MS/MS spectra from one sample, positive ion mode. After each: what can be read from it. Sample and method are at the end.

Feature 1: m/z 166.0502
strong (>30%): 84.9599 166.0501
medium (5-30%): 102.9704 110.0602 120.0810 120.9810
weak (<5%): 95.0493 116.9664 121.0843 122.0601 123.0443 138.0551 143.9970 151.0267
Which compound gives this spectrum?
Composition C8H8NO3+; not identified further. This scan alone may not settle the call. Elutes at 1.0 min.

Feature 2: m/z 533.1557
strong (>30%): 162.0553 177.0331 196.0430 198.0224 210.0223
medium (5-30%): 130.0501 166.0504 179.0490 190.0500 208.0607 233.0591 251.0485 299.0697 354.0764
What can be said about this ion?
Likely formula C20H28N4O11S ([M+H]+, ion C20H29N4O11S+). This scan alone may not settle the call. Confidence 0.76. Elutes at 1.0 min.

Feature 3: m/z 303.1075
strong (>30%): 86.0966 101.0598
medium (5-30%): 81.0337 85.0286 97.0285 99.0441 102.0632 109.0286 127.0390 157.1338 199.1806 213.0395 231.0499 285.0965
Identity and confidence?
Neutral losses: H2O to 285.0965. Small ions: 109.0286 C6H5O2+, 101.0598 C5H9O2+, 97.0285 C5H5O2+, 86.0966 C5H12N+, 85.0286 C4H5O2+, 81.0337 C5H5O+. Commonly read as 86.0966 (leucine or isoleucine immonium), though other structures fit. Elutes at 1.0 min.

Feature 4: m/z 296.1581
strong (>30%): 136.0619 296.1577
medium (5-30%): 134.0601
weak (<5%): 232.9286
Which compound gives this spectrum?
Composition C12H23N3NaO4+; not identified further. Another ion of the same compound would help confirm this. Elutes at 1.0 min.

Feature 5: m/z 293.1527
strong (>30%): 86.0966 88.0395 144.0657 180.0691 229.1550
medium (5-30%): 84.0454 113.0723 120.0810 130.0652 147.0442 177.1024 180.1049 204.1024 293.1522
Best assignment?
Likely formula C12H24N2O4S ([M+H]+, ion C12H25N2O4S+). Likely class: Carboxylic acids and derivatives. This scan alone may not settle the call. Confidence 0.80. Elutes at 1.1 min.

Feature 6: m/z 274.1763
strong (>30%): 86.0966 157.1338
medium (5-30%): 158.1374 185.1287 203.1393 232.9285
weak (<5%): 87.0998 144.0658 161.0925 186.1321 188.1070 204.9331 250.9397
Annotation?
Likely formula C12H23N3O4 ([M+H]+, ion C12H24N3O4+). Likely class: Polypeptides. Confidence 1.00. Elutes at 1.1 min.
Candidates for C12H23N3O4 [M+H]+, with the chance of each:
  Leu-Ala-Ala, CC(C)CC(N)C(=O)NC(C)C(=O)NC(C)C(=O)O: 27%
  Ile-Ala-Ala, CCC(C)C(N)C(=O)NC(C)C(=O)NC(C)C(=O)O: 11%
  Ala-Ile-Ala, CCC(C)C(NC(=O)C(C)N)C(=O)NC(C)C(=O)O: 6%
  Ala-Leu-Ala, CC(C)CC(NC(=O)C(C)N)C(=O)NC(C)C(=O)O: 4%
  none of these: 52%

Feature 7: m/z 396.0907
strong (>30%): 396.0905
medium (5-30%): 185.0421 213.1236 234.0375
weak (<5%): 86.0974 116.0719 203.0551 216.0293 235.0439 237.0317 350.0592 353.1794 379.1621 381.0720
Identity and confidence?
Tentative composition C15H19NNaO10+. Confidence 0.70. Elutes at 1.1 min.

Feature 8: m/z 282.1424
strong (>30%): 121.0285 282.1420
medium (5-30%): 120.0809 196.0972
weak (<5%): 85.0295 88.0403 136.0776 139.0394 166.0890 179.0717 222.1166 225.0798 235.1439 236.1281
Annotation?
Small ions: 88.0403 C3H6NO2+. Elutes at 1.1 min.

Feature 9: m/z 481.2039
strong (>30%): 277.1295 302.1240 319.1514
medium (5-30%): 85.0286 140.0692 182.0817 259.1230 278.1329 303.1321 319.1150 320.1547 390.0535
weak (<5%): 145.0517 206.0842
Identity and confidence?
Likely formula C19H29NO12 ([M+NH4]+, ion C19H33N2O12+). This scan alone may not settle the call. Confidence 0.76. Elutes at 1.2 min.

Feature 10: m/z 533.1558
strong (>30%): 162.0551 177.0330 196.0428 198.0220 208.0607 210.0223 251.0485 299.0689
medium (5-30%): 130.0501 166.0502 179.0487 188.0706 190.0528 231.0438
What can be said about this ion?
Likely formula C20H28N4O11S ([M+H]+, ion C20H29N4O11S+). Likely class: Carboxylic acids and derivatives. Confidence 0.79. Elutes at 1.2 min.

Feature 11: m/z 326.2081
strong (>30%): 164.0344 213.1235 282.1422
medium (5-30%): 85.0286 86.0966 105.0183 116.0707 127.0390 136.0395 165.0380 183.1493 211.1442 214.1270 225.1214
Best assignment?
Likely formula C16H27N3O4 ([M+H]+, ion C16H28N3O4+). Confidence 0.81. Elutes at 1.2 min.
Candidates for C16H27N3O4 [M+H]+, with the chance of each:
  Ile-Pro-Pro, CCC(C)C(N)C(=O)N1CCCC1C(=O)N1CCCC1C(=O)O: 38%
  Leu-Pro-Pro, CC(C)CC(N)C(=O)N1CCCC1C(=O)N1CCCC1C(=O)O: 24%
  Pro-Ile-Pro, CCC(C)C(NC(=O)C1CCCN1)C(=O)N1CCCC1C(=O)O: 3%
  none of these: 35%

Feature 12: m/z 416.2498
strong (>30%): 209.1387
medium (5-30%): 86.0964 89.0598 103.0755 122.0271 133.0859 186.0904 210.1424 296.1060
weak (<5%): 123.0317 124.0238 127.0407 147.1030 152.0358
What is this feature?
Small ions: 103.0755 C5H11O2+, 89.0598 C4H9O2+, 86.0964 C5H12N+. Elutes at 1.2 min.

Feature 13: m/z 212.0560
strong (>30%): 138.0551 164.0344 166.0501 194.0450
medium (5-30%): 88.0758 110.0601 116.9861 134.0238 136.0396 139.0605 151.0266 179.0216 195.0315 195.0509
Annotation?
[M+H]+ of C9H9NO5; best candidate, uncertain: DIMBOA, COc1ccc2c(c1)OC(O)C(=O)N2O. Confidence 0.53. Elutes at 1.2 min.
Candidates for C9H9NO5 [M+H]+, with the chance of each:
  DIMBOA, COc1ccc2c(c1)OC(O)C(=O)N2O: 53%
  N-hydroxy-N-(2-hydroxy-4-methoxyphenyl)-2-oxoacetamide, COc1ccc(N(O)C(=O)C=O)c(O)c1: 4%
  none of these: 43%

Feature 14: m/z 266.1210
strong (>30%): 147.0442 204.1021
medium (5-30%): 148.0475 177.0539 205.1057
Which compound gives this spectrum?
Likely formula C14H20NO2S ([M]+, ion C14H20NO2S+). Confidence 0.87. Elutes at 1.2 min.
Candidates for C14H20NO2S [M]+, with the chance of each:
  C[S+](C)CCCNC(=O)C=Cc1ccc(O)cc1 (in silico): 24%
  none of these: 76%

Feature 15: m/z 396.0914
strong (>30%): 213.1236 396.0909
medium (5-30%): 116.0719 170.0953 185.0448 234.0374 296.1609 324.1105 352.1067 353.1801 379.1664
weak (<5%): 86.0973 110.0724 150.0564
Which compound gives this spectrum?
Tentative composition C15H19NNaO10+. This scan alone may not settle the call. Elutes at 1.2 min.

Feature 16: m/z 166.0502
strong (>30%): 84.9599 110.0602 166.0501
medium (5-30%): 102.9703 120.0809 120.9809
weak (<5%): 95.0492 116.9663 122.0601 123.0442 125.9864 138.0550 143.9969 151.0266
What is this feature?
Composition C8H8NO3+; not identified further. Possibly formed in the source. Elutes at 1.2 min.

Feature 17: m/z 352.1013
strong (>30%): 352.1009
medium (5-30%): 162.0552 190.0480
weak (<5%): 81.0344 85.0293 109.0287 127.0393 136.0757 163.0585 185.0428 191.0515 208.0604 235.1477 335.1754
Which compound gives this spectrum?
Neutral losses: C6H10O5 to 190.0480. Small ions: 127.0393 C6H7O3+, 109.0287 C6H5O2+, 85.0293 C4H5O2+, 81.0344 C5H5O+. Elutes at 1.2 min.

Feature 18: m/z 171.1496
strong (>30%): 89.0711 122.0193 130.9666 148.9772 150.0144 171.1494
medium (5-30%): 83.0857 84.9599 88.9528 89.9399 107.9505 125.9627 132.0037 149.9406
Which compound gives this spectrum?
Tentative composition C9H19N2O+. This scan alone may not settle the call. Much of the strong signal is not assigned to this ion. Elutes at 1.2 min.

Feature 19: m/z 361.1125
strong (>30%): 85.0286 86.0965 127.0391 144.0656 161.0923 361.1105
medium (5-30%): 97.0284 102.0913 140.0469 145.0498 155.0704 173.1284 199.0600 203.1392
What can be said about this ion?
Neutral losses: C6H10O5 to 199.0600. Small ions: 161.0923 C6H13N2O3+, 144.0656 C6H10NO3+, 127.0391 C6H7O3+, 86.0965 C5H12N+, 85.0286 C4H5O2+. Commonly read as 86.0965 (leucine or isoleucine immonium), though other structures fit. Elutes at 1.2 min.

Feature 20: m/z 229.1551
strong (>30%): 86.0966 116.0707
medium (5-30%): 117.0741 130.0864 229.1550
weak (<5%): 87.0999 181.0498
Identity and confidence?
Tentatively H-Ile-Pro-OH, CCC(C)C(N)C(=O)N1CCCC1C(=O)O or a related isomer (C11H20N2O3, [M+H]+). Likely class: Carboxylic acids and derivatives. Confidence 0.51. Elutes at 1.3 min.
Candidates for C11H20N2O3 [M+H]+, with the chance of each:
  H-Ile-Pro-OH, CCC(C)C(N)C(=O)N1CCCC1C(=O)O: 18%
  Leucylproline, CC(C)CC(N)C(=O)N1CCCC1C(=O)O: 14%
  none of these: 68%

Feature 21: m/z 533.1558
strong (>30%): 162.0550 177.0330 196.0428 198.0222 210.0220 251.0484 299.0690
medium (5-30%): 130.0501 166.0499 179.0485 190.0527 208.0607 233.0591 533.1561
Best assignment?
Likely formula C20H28N4O11S ([M+H]+, ion C20H29N4O11S+). Confidence 0.80. Elutes at 1.3 min.

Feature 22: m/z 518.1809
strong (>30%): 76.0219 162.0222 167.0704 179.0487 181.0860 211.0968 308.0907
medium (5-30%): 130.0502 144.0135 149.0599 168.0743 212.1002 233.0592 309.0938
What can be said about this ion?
Likely formula C21H31N3O10S ([M+H]+, ion C21H32N3O10S+). Confidence 0.88. Elutes at 1.3 min.
Candidates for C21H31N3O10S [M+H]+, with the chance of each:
  COc1cc(C(CCO)SCC(NC(=O)CCC(N)C(=O)O)C(=O)NCC(=O)O)cc(OC)c1O (in silico): 22%
  none of these: 78%

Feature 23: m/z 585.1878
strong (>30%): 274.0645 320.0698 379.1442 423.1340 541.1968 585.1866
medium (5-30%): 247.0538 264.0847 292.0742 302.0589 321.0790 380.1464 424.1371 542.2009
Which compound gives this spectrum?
Tentative formulas, best first: C32H29N2O9+ 0.09. Neutral losses: CO2 to 541.1968, C6H10O5 to 423.1340. Elutes at 1.3 min.

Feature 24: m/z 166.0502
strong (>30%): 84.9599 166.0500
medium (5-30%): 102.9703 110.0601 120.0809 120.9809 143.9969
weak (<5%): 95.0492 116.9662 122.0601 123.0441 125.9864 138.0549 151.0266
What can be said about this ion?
Probably not a sample metabolite as such: calcium adduct ion, CaC2H12N3O3+. Confidence 0.59. Elutes at 1.3 min.

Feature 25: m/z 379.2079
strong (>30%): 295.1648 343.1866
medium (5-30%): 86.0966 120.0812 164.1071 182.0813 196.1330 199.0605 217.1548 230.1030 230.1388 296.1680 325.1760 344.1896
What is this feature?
Tentative composition C16H31N2O8+. Confidence 0.70. Elutes at 1.3 min.

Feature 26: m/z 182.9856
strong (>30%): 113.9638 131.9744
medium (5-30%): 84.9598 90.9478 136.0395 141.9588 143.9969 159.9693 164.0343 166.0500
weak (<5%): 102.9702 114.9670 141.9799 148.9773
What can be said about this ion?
Reads as inorganic or metal-containing ion. Confidence 0.80. Elutes at 1.4 min.

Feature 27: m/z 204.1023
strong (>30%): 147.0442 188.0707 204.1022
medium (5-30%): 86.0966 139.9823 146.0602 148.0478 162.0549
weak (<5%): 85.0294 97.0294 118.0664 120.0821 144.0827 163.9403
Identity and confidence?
Tentative composition C12H14NO2+. Confidence 0.78. Elutes at 1.4 min.
Candidates, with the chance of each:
  N-cyclopropyl-3-(4-hydroxyphenyl)prop-2-enamide, O=C(C=Cc1ccc(O)cc1)NC1CC1 as [M+H]+: 26%
  CC(CO)NC(=O)C=Cc1ccc(O)cc1 as [M+H-H2O]+: 10%
  3-(4-hydroxyphenyl)-N-[(2R)-2-hydroxypropyl]prop-2-enamide, CC(O)CNC(=O)C=Cc1ccc(O)cc1 as [M+H-H2O]+: 8%
  none of these: 56%

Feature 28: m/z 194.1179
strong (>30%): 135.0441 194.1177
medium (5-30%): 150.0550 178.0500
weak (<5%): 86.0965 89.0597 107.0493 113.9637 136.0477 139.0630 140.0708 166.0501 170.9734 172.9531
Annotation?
Likely formula C11H15NO2 ([M+H]+, ion C11H16NO2+). Confidence 0.71. Elutes at 1.4 min.

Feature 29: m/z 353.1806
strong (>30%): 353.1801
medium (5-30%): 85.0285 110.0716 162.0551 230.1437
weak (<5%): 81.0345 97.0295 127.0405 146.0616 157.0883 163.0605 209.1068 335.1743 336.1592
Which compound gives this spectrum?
Likely formula C14H26N4O5 ([M+Na]+, ion C14H26N4NaO5+). Another ion of the same compound would help confirm this. Confidence 0.89. Elutes at 1.4 min.

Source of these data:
Species: Zea mays
MS platform: Q-Exactive
Preparation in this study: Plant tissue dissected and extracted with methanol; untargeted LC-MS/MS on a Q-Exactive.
Treatment: untreated control
Extract: methanol
Material: corn plant tissue
Study: Corn-Bacillus Interaction V
